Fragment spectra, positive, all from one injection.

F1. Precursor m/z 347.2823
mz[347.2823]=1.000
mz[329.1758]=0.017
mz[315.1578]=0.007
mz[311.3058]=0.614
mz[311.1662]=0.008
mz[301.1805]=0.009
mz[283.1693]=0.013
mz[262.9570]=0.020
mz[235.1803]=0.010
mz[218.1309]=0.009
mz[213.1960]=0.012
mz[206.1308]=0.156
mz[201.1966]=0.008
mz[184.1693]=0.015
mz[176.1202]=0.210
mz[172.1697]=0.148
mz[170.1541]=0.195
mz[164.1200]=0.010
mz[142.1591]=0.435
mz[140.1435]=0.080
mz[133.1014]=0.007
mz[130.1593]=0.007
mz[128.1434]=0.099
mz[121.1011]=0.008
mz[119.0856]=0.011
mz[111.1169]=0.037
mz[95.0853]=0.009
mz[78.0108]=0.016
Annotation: Neutral losses: HCl to 311.3058. Fragments with one fitting formula: 172.1697 C10H22NO+, 170.1541 C10H20NO+, 142.1591 C9H20N+, 140.1435 C9H18N+, 128.1434 C8H18N+, 111.1169 C8H15+. RT = 9.0 min

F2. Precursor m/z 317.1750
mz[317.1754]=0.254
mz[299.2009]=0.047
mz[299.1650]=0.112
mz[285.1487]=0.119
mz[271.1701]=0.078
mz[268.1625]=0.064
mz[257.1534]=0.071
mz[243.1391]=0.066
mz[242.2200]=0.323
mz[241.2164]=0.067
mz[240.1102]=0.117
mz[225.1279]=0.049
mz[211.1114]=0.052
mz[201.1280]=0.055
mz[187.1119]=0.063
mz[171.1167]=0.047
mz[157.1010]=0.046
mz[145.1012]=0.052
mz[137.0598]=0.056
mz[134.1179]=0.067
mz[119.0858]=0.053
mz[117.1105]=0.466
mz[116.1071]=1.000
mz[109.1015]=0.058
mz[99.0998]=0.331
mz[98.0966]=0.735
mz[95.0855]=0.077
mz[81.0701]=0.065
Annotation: Composition C19H25O4+; not identified further. A better scan would help confirm this. Much of the strong signal is not assigned to this ion. RT = 9.1 min

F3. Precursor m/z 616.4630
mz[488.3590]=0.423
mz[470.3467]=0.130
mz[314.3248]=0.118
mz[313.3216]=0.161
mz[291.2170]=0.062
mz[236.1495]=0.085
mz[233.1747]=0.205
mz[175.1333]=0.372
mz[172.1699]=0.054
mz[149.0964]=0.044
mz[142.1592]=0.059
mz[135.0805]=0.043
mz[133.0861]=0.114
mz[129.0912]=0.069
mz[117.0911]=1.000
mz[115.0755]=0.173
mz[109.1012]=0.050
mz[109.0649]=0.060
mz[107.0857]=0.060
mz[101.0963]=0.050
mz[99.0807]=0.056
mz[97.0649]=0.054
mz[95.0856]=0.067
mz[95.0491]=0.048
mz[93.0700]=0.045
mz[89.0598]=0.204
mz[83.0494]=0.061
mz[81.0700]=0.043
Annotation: Likely PPG (10), CC(O)COC(C)COC(C)COC(C)COC(C)COC(C)COC(C)COC(C)COC(C)COC(C)CO or a close isomer (C30H62O11, [M+NH4]+). RT = 9.1 min.
Annotated peaks: 81.0700: C6H9+ | 83.0494: C5H7O+ | 89.0598: C4H9O2+ | 93.0700: C7H9+ | 95.0491: C6H7O+ | 95.0856: C7H11+ | 97.0649: C6H9O+ | 99.0807: C6H11O+ | 101.0963: C6H13O+ | 107.0857: C8H11+ | 109.0649: C7H9O+ | 109.1012: C8H13+ | 115.0755: C6H11O2+ | 117.0911: C6H13O2+ | 129.0912: C7H13O2+ | 133.0861: C6H13O3+ | 135.0805: C9H11O+ | 149.0964: C10H13O+ | 172.1699: C10H22NO+ | 175.1333: C9H19O3+ | 233.1747: C12H25O4+ | 236.1495: C10H22NO5+ | 291.2170: C15H31O5+
Chance of each structure for C30H62O11 [M+NH4]+: PPG (10), CC(O)COC(C)COC(C)COC(C)COC(C)COC(C)COC(C)COC(C)COC(C)COC(C)CO, p=0.37 | something else, p=0.63

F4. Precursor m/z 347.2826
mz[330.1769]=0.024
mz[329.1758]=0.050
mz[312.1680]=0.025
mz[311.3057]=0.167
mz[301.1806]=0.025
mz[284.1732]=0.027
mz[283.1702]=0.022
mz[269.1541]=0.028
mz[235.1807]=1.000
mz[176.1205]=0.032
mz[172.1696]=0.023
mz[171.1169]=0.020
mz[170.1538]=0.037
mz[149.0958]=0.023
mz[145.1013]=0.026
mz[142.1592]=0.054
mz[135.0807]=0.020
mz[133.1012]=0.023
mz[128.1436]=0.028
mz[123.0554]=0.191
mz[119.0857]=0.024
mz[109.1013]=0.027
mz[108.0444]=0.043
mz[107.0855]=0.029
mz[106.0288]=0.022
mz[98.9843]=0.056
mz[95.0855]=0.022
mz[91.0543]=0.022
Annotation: Neutral losses: HCl to 311.3057. Fragments with one fitting formula: 142.1592 C9H20N+, 123.0554 C6H7N2O+. RT = 9.2 min

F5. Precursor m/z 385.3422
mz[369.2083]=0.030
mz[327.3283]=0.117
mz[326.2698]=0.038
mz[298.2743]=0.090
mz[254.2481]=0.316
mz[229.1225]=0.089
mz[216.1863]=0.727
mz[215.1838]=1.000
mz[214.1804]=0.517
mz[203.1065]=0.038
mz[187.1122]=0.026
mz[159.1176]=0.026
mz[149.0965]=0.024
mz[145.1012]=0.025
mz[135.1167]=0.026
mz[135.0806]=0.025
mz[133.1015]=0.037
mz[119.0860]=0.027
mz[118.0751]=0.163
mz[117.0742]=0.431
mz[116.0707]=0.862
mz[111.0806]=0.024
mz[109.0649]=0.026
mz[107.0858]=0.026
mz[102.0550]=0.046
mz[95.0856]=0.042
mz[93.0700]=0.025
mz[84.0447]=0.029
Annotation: Composition C22H45N2O3+; not identified further. A better scan would help confirm this. Much of the strong signal is not assigned to this ion. RT = 9.0 min

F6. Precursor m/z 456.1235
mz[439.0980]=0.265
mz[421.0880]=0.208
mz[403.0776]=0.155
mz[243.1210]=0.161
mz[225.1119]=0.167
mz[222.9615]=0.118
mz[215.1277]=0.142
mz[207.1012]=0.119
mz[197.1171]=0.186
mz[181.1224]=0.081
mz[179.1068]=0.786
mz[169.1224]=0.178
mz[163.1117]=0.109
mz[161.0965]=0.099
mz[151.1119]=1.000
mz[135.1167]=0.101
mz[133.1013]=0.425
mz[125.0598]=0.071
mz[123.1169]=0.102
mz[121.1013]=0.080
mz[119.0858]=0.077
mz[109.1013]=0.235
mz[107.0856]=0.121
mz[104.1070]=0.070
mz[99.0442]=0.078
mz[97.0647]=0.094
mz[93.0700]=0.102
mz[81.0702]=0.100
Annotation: Ranked ion formulas (unconfirmed): C21H27ClNO6S+ (score 0.09, explains 100%). Neutral losses: NH3 to 439.0980. Fragments with one fitting formula: 169.1224 C10H17O2+, 163.1117 C11H15O+, 151.1119 C10H15O+, 135.1167 C10H15+, 133.1013 C10H13+, 125.0598 C7H9O2+, 123.1169 C9H15+, 121.1013 C9H13+, 119.0858 C9H11+, 109.1013 C8H13+, 107.0856 C8H11+, 104.1070 C5H14NO+, 99.0442 C5H7O2+, 97.0647 C6H9O+, 93.0700 C7H9+, 81.0702 C6H9+. RT = 9.0 min

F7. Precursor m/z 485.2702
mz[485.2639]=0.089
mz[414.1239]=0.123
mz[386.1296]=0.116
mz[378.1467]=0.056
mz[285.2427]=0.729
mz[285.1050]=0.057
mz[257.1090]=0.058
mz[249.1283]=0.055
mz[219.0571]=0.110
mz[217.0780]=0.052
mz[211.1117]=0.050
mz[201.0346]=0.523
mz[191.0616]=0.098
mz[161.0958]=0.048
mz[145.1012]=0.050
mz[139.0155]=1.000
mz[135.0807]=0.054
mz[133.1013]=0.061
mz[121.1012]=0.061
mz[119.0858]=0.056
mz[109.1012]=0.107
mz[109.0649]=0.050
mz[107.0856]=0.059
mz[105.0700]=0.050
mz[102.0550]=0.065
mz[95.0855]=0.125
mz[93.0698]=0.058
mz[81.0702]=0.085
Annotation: Fragments with one fitting formula: 135.0807 C9H11O+, 133.1013 C10H13+, 121.1012 C9H13+, 119.0858 C9H11+, 109.1012 C8H13+, 107.0856 C8H11+, 105.0700 C8H9+, 102.0550 C4H8NO2+, 95.0855 C7H11+, 93.0698 C7H9+, 81.0702 C6H9+. RT = 9.4 min

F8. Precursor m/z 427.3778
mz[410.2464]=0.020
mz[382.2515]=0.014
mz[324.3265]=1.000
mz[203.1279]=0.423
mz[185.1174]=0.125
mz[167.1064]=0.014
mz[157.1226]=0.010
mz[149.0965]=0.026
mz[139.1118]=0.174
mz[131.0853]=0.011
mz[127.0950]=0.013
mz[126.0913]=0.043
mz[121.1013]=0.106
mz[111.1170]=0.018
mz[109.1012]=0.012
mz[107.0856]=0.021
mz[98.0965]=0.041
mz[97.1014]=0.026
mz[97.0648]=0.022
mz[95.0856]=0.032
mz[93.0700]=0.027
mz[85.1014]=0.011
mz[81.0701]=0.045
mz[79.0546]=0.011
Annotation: Best ion formula, uncertain: C26H51O4+. RT = 10.4 min

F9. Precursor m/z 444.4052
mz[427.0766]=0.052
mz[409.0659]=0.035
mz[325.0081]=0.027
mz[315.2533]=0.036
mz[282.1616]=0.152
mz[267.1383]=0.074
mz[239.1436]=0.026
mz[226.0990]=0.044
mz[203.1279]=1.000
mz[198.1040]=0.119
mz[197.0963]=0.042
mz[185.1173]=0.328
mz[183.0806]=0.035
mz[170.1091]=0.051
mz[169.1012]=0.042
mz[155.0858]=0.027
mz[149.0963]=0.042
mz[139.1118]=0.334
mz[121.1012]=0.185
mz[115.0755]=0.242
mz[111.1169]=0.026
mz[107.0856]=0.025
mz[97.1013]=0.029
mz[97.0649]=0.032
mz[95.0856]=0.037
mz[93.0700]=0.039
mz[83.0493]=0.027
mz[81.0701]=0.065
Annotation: Best ion formula, uncertain: C26H54NO4+. Likely class: Fatty Acyls. RT = 9.8 min.
Annotated peaks: 81.0701: C6H9+ | 115.0755: C6H11O2+ | 121.1012: C9H13+ | 139.1118: C9H15O+ | 149.0963: C10H13O+ | 185.1173: C10H17O3+ | 203.1279: C10H19O4+
Chance of each structure for C26H50O4 [M+NH4]+: Dioctyl sebacate, CCCCCCCCOC(=O)CCCCCCCCC(=O)OCCCCCCCC, p=0.31 | something else, p=0.69

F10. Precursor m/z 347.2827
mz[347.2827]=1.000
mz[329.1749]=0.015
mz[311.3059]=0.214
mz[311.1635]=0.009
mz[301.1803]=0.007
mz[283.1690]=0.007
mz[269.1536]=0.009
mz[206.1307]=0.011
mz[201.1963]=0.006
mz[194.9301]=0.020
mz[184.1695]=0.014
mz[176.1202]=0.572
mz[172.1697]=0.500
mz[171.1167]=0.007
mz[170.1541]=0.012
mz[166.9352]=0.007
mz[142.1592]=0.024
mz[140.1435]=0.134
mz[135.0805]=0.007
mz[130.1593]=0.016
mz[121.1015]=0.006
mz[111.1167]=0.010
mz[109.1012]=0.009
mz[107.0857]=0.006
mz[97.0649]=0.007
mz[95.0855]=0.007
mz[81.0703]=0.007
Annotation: Neutral losses: HCl to 311.3059. Fragments with one fitting formula: 172.1697 C10H22NO+, 140.1435 C9H18N+. RT = 8.9 min

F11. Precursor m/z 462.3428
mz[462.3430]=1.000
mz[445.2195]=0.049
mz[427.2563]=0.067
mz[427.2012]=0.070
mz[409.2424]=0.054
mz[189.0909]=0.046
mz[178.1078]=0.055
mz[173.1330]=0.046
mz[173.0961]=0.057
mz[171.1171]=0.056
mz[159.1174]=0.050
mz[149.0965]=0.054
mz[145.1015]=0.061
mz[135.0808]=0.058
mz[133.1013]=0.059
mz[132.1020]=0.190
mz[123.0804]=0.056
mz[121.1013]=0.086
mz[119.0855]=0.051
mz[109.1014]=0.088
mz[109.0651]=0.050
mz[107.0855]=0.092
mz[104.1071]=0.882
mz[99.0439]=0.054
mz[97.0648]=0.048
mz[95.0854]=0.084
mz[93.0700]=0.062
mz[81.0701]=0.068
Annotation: [M+H]+ of C24H47NO7; a weak lead is LDGCC 14:0, CCCCCCCCCCCCCC(=O)OCC(O)COC(OCC[N+](C)(C)C)C(=O)[O-] or something close to it. RT = 9.4 min.
Annotated peaks: 81.0701: C6H9+ | 93.0700: C7H9+ | 95.0854: C7H11+ | 97.0648: C6H9O+ | 99.0439: C5H7O2+ | 104.1071: C5H14NO+ | 107.0855: C8H11+ | 109.0651: C7H9O+ | 109.1014: C8H13+ | 119.0855: C9H11+ | 121.1013: C9H13+ | 123.0804: C8H11O+ | 132.1020: C6H14NO2+ | 133.1013: C10H13+ | 135.0808: C9H11O+ | 145.1015: C11H13+ | 149.0965: C10H13O+ | 159.1174: C12H15+ | 171.1171: C13H15+ | 173.0961: C12H13O+ | 173.1330: C13H17+ | 178.1078: C7H16NO4+ | 189.0909: C12H13O2+ | 462.3430: C24H48NO7+ (precursor)
Chance of each structure for C24H47NO7 [M+H]+: LDGCC 14:0, CCCCCCCCCCCCCC(=O)OCC(O)COC(OCC[N+](C)(C)C)C(=O)[O-], p=0.42 | something else, p=0.58

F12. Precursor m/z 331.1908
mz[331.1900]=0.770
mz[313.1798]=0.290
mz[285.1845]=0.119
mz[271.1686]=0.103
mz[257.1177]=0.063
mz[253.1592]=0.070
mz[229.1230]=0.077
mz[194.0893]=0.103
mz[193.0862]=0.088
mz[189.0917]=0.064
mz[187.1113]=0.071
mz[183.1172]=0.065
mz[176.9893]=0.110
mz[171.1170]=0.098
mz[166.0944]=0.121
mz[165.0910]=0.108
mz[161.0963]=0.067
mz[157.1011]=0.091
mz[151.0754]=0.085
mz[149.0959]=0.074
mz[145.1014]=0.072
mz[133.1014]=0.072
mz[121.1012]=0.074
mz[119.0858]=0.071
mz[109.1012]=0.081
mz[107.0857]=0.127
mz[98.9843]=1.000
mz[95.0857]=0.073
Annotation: Composition C20H27O4+; not identified further. RT = 9.3 min

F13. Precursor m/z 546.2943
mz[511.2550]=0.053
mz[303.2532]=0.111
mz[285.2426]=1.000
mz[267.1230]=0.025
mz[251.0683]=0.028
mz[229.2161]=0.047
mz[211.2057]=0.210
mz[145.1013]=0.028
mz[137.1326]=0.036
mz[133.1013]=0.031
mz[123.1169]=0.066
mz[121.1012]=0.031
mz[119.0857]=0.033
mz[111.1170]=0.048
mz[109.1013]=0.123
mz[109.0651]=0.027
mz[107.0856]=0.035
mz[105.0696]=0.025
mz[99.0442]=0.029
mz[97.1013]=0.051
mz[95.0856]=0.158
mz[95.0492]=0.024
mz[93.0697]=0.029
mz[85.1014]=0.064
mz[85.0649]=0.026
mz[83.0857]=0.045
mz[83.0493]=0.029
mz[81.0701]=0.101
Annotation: A weak lead: SQMG 14:0, C23H44O11S, [M+NH4]+. RT = 9.9 min.
Annotated peaks: 81.0701: C6H9+ | 83.0857: C6H11+ | 85.1014: C6H13+ | 95.0856: C7H11+ | 97.1013: C7H13+ | 109.1013: C8H13+ | 111.1170: C8H15+ | 123.1169: C9H15+ | 211.2057: C14H27O+ | 229.2161: C14H29O2+ | 285.2426: C17H33O3+ | 303.2532: C17H35O4+

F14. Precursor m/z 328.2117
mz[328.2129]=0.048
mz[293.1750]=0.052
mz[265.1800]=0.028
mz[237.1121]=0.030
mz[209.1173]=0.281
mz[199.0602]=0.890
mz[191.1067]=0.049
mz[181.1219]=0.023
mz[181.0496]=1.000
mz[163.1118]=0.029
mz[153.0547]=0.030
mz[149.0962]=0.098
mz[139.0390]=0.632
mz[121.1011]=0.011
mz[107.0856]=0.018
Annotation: C17H30NO5+; most likely C17H26O5 as [M+NH4]+. No structure assigned. RT = 9.1 min.
Annotated peaks: 139.0390: C7H7O3+ | 149.0962: C10H13O+ | 199.0602: C9H11O5+ | 209.1173: C12H17O3+ | 293.1750: C17H25O4+ (H2O + NH3 lost) | 328.2129: C17H30NO5+ (precursor)

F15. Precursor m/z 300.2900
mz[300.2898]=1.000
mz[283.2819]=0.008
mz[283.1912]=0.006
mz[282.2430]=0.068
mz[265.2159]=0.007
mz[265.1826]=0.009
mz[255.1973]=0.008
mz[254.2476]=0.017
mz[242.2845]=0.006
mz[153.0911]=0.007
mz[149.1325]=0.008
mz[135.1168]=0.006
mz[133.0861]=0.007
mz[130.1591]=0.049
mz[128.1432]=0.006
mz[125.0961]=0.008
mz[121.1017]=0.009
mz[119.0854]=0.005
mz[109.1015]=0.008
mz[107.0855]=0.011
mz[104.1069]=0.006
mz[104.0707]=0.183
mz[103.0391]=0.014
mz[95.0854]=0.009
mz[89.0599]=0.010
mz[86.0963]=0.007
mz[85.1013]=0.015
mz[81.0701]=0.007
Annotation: Best ion formula, uncertain: C18H38NO2+. RT = 9.7 min.
Annotated peaks: 85.1013: C6H13+ | 95.0854: C7H11+ | 104.0707: C4H10NO2+ | 107.0855: C8H11+ | 109.1015: C8H13+ | 121.1017: C9H13+ | 125.0961: C8H13O+ | 130.1591: C8H20N+ | 149.1325: C11H17+ | 254.2476: C16H32NO+ (C2H6O lost) | 300.2898: C18H38NO2+ (precursor)

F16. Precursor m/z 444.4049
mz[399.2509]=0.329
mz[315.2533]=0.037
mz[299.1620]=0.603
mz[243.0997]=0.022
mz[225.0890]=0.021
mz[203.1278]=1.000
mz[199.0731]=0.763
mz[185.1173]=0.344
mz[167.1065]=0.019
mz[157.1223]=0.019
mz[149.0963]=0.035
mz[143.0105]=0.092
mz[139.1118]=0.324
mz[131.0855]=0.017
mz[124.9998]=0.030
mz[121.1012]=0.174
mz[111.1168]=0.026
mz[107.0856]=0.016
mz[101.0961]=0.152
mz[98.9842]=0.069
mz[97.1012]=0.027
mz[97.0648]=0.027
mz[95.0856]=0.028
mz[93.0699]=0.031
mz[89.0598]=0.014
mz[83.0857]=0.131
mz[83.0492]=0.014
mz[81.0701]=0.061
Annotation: C26H54NO4+; most likely C26H50O4 as [M+NH4]+. No structure assigned. A better scan would help confirm this. RT = 10.3 min.
Annotated peaks: 81.0701: C6H9+ | 83.0857: C6H11+ | 101.0961: C6H13O+ | 121.1012: C9H13+ | 139.1118: C9H15O+ | 185.1173: C10H17O3+ | 203.1278: C10H19O4+
Chance of each structure for C26H50O4 [M+NH4]+: bis (2ethylhexyl) sebacate, CCCCC(CC)COC(=O)CCCCCCCCC(=O)OCC(CC)CCCC, p=0.20 | Dioctyl sebacate, CCCCCCCCOC(=O)CCCCCCCCC(=O)OCCCCCCCC, p=0.08 | something else, p=0.72

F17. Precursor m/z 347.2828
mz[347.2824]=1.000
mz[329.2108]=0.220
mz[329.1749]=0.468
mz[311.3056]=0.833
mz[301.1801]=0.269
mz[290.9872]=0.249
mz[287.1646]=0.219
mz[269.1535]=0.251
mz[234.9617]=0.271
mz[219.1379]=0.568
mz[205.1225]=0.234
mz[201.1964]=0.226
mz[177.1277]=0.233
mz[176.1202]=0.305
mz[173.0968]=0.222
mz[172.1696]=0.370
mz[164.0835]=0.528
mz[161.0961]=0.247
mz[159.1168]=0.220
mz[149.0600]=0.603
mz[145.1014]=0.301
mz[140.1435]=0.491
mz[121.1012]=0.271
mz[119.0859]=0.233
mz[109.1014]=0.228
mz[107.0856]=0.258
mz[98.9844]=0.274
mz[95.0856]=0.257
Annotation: Neutral losses: HCl to 311.3056. Fragments with one fitting formula: 172.1696 C10H22NO+, 145.1014 C11H13+, 140.1435 C9H18N+, 121.1012 C9H13+, 119.0859 C9H11+, 109.1014 C8H13+, 107.0856 C8H11+, 95.0856 C7H11+. RT = 9.3 min

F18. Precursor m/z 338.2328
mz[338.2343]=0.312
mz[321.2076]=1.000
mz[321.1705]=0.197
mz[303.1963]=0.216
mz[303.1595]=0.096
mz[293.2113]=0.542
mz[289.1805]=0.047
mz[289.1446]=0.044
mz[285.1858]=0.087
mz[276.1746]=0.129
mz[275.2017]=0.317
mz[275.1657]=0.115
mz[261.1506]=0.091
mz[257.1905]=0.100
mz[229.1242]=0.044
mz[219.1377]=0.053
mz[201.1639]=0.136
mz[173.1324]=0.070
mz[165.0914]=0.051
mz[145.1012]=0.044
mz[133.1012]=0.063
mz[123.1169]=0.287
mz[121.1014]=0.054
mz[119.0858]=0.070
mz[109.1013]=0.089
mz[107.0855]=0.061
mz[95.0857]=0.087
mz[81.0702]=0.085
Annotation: C19H32NO4+; most likely C19H28O4 as [M+NH4]+. No structure assigned. RT = 9.2 min.
Annotated peaks: 81.0702: C6H9+ | 95.0857: C7H11+ | 107.0855: C8H11+ | 109.1013: C8H13+ | 119.0858: C9H11+ | 121.1014: C9H13+ | 123.1169: C9H15+ | 133.1012: C10H13+ | 145.1012: C11H13+ | 165.0914: C10H13O2+ | 173.1324: C13H17+ | 201.1639: C15H21+ | 219.1377: C14H19O2+ | 257.1905: C18H25O+ (CH7NO3 lost) | 275.2017: C18H27O2+ (CH5NO2 lost) | 285.1858: C19H25O2+ (2 H2O + NH3 lost) | 289.1805: C18H25O3+ (CH7NO lost) | 293.2113: C18H29O3+ (CH3NO lost) | 303.1963: C19H27O3+ (H2O + NH3 lost) | 338.2343: C19H32NO4+ (precursor)

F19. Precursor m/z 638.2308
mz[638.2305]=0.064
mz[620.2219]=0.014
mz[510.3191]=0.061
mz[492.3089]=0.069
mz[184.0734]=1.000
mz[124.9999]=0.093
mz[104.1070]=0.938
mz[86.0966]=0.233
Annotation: Fragments with one fitting formula: 104.1070 C5H14NO+, 86.0966 C5H12N+. RT = 9.0 min

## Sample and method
Source given for the study: Ocean Environmental Samples
Acquired on: Q Exactive
Run details: method: Q Exactive LC-MS
Project: 220420 PlumesBlooms EnvMetabOrbi
Keywords: Ocean
MassIVE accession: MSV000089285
